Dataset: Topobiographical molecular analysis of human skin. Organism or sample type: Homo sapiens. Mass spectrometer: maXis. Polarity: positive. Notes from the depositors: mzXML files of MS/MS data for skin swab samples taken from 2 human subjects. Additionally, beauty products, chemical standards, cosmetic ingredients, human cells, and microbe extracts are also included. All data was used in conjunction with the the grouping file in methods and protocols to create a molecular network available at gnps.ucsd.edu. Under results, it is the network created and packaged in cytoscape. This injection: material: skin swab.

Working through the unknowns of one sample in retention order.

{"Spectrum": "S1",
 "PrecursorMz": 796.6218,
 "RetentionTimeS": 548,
 "peaks": [[796.6135, 60, "precursor"], [794.6480, 4], [789.9717, 4], [670.3980, 5], [586.3783, 5, "C27H56NO12+"], [519.4047, 4], [503.8143, 4], [337.1404, 4], [308.7331, 4], [299.7345, 5], [291.2081, 5, "C22H27+"], [283.2631, 5, "C18H35O2+"], [270.2556, 6], [269.7199, 5], [261.2074, 5], [256.2411, 4], [229.2047, 7], [228.2046, 14], [227.2012, 100, "C14H27O2+"], [215.8544, 4], [186.9908, 4], [174.1479, 6, "C9H20NO2+"]]}
Call: Likely formula C42H82O12 ([M+NH4]+, ion C42H86NO12+). This scan alone may not settle the call.
Structure candidates for C42H82O12 [M+NH4]+, most likely first: 41% CCCCCCCCCCCC(=O)OCCOCCOCCOCCOCCOCCOCCOCCOCCOC(=O)CCCCCCCCCCC; 59% none of these

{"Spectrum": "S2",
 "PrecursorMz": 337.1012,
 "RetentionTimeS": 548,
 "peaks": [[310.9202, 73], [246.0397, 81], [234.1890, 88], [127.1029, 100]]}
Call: The ion is C18H18NaO5+. This ion alone may not settle the call.

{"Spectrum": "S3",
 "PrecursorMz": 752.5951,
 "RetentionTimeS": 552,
 "peaks": [[752.5907, 100, "precursor"], [750.6540, 7], [750.5343, 4], [749.5680, 4], [742.0227, 3], [452.1557, 3], [365.1405, 4], [359.2758, 5, "C20H39O5+"], [336.7570, 4], [315.2646, 4, "C22H35O+"], [283.2628, 7, "C18H35O2+"], [271.2238, 4, "C16H31O3+"], [269.7132, 3], [255.2339, 14], [243.1882, 4], [229.2054, 4], [228.2048, 17], [227.2018, 74, "C14H27O2+"], [199.1697, 4, "C12H23O2+"], [187.1348, 4], [173.1523, 3, "C10H21O2+"], [115.1131, 6]]}
Call: Tentatively CCCCCCCCCCCC(=O)OCCOCCOCCOCCOCCOCCOCCOCCOC(=O)CCCCCCCCCCC or a related isomer (C40H78O11, [M+NH4]+). This scan alone may not settle the call.
Structure candidates for C40H78O11 [M+NH4]+, most likely first: 68% CCCCCCCCCCCC(=O)OCCOCCOCCOCCOCCOCCOCCOCCOC(=O)CCCCCCCCCCC; 32% none of these

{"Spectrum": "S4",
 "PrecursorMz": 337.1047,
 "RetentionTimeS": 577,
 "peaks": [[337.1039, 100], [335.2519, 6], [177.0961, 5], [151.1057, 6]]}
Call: The ion is C18H18NaO5+. This ion alone may not settle the call.

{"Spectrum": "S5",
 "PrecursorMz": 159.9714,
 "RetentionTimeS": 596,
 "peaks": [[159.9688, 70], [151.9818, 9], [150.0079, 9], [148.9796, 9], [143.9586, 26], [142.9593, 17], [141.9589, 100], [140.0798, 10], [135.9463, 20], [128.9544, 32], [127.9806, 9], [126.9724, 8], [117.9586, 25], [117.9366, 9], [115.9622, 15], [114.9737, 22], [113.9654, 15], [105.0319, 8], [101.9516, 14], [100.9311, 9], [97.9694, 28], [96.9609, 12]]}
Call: Likely inorganic or metal-containing ion. This scan alone may not settle the call.

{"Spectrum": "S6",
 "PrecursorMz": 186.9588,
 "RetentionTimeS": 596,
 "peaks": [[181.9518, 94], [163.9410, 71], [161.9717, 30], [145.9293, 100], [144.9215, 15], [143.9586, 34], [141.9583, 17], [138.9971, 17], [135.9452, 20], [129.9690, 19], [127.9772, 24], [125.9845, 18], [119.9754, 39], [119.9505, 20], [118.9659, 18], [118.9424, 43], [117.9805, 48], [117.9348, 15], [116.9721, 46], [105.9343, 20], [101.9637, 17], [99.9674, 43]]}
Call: Likely inorganic or metal-containing ion.
